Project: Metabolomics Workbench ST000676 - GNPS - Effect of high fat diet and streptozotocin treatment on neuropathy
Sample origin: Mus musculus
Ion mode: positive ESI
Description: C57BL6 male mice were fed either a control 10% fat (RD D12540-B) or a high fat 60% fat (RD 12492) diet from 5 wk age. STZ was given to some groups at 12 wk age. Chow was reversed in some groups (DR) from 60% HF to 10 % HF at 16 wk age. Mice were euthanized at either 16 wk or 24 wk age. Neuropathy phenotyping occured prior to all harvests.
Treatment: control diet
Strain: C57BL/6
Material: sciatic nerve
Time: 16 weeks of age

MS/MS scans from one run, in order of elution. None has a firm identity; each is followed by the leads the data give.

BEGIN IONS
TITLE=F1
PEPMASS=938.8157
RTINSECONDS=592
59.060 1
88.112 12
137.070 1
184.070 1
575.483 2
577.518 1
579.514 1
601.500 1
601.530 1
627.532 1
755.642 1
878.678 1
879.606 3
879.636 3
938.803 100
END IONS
The ion is C60H108NO6+. Likely class: Glycerolipids. This scan alone may not settle the call.

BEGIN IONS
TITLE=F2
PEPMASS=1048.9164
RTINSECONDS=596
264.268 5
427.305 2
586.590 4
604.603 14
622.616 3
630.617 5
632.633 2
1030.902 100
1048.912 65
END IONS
Losses from the precursor: H2O to 1030.902. Main product ions: 1030.902 C64H120NO8+, 630.617 C42H80NO2+, 604.603 C40H78NO2+, 264.268 C18H34N+. Ion formula probably C64H122NO9+. Likely class: Sphingolipids.

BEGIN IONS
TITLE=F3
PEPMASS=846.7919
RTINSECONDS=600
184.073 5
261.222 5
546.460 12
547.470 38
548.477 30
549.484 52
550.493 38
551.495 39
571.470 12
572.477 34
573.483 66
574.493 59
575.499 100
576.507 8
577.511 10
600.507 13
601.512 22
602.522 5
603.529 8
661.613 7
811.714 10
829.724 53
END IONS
Ion formula probably C54H104NO5+. This ion alone may not settle the call.

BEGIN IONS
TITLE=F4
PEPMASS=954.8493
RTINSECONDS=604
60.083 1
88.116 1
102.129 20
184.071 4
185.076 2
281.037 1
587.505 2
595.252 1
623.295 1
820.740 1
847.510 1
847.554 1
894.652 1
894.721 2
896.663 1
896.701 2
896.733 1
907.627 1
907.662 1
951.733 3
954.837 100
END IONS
Fragments: 820.740 C51H98NO6+, 587.505 C38H67O4+. Ion formula probably C61H112NO6+.

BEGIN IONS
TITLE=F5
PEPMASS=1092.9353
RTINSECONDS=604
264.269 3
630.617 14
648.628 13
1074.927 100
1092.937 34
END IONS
Losses from the precursor: H2O to 1074.927. Fragment formulas: 1074.927 C66H124NO9+, 648.628 C42H82NO3+, 630.617 C42H80NO2+. Ion C66H126NO10+, likely [M+H]+ of C66H125NO10; structure open. Likely class: Sphingolipids.
Possible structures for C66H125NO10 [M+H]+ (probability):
0.15 CCCCCCC=CCCCCCCCCCC(=O)OC1C(OCC(NC(=O)C(O)CCCCCCCCCCCCCCCCCCCCCC)C(O)C=CCCCCCCCCCCCCC)OC(CO)C(O)C1O
0.85 not listed

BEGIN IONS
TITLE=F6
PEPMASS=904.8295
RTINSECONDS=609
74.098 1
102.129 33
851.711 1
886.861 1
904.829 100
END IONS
Ion formula probably C57H110NO6+. This scan alone may not settle the call.

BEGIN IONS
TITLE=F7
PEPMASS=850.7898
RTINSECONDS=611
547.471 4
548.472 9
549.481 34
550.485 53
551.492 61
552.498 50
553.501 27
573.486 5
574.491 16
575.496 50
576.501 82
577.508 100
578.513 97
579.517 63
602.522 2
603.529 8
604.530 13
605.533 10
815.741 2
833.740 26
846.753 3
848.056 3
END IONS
Ion formula probably C53H104NO6+. This scan alone may not settle the call.

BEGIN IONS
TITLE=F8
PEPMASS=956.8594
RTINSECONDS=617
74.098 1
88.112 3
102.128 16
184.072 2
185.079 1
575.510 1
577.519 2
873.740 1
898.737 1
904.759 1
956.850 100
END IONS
Fragments with one fitting formula: 102.128 C6H16N+, 88.112 C5H14N+.

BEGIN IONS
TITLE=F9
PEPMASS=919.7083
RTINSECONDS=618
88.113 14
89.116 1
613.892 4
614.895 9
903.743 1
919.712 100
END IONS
Ion formula probably C57H100KO6+. This ion alone may not settle the call.

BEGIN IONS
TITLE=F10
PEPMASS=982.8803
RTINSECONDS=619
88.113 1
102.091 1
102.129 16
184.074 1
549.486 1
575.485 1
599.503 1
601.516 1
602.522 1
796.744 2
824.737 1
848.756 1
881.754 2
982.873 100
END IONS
Ion formula probably C63H116NO6+.

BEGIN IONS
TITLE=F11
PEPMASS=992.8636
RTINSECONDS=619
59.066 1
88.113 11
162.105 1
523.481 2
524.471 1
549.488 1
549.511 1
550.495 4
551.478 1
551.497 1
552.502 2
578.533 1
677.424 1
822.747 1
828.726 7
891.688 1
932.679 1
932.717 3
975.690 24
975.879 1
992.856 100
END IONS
Assigned ions: 550.495 C38H64NO+, 549.488 C35H65O4+, 88.113 C5H14N+. Ion formula probably C64H114NO6+.

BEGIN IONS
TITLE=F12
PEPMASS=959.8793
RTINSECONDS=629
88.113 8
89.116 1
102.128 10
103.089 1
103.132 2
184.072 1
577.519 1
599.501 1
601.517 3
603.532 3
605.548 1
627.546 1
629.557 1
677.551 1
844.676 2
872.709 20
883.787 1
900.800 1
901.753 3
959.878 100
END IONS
Ion formula probably C61H116NO6+. What was isolated is the M+1 isotope of that ion.

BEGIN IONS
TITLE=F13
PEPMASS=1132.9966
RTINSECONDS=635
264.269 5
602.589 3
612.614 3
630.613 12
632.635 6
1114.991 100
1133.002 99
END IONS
Main product ions: 1114.991 C70H132NO8+, 632.635 C42H82NO2+, 630.613 C42H80NO2+. Probably HexCer 64:3;O3, C70H133NO9, as [M+H]+.

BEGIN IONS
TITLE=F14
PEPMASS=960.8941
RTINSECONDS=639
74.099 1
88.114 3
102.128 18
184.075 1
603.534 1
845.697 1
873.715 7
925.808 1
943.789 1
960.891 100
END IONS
Ion formula probably C61H118NO6+. This scan alone may not settle the call.

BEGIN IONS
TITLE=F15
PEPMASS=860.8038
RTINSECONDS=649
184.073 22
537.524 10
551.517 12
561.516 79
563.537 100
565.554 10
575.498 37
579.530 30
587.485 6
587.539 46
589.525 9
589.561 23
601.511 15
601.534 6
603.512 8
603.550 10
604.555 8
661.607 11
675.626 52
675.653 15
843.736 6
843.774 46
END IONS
Losses from the precursor: NH3 to 843.774. Ion formula probably C55H106NO5+.

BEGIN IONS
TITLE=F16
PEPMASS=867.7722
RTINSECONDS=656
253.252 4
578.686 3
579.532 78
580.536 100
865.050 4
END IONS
Ion formula probably C55H104NaO5+. This ion alone may not settle the call.

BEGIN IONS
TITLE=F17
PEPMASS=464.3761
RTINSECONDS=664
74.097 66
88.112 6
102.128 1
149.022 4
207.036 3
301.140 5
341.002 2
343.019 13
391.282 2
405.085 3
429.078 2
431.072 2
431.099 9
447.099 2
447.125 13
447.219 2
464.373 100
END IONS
Ion formula probably C28H50NO4+. This scan alone may not settle the call.

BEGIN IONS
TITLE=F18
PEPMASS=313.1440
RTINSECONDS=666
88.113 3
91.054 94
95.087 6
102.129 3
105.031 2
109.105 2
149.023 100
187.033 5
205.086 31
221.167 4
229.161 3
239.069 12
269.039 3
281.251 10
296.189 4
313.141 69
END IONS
Main product ions: 149.023 C8H5O3+, 91.054 C7H7+. [M+H]+ of C19H20O4; probably Benzyl butyl phthalate, CCCCOC(=O)c1ccccc1C(=O)OCc1ccccc1 or a near isomer. Likely class: Benzene and substituted derivatives.
Possible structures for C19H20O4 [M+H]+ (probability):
0.44 Benzyl butyl phthalate, CCCCOC(=O)c1ccccc1C(=O)OCc1ccccc1
0.56 not listed

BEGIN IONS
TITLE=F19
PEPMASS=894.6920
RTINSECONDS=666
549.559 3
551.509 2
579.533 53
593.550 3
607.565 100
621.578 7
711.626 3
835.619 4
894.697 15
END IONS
Probably PC 42:1, C50H98NO8P, as [M+Na]+.

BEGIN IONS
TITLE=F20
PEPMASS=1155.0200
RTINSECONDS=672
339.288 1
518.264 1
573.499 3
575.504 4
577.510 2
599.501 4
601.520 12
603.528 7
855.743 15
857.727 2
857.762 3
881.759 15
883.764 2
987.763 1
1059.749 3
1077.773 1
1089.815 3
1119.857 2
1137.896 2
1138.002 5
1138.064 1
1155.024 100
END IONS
Fragments: 1138.002 C73H133O8+, 881.759 C57H101O6+, 855.743 C55H99O6+. Tentatively CCCCCC=CCC=CCCCCCCCC(=O)OCC(COC(=O)CCCCCCCC=CCC=CCCCCC)OC(=O)CCCCCC(CCCCCCCCCCC)OC(=O)CCCCCCCCCCCCCCC or a related isomer (C73H132O8, [M+NH4]+).

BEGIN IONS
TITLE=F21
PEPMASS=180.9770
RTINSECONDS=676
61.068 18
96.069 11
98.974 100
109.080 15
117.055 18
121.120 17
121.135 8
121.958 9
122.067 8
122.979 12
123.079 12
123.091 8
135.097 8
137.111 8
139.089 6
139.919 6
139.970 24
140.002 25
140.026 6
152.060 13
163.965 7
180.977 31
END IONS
Likely inorganic or metal-containing ion. This scan alone may not settle the call.

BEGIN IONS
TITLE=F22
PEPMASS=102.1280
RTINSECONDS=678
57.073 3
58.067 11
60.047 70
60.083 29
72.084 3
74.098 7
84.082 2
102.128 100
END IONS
Ion formula probably C6H16N+.
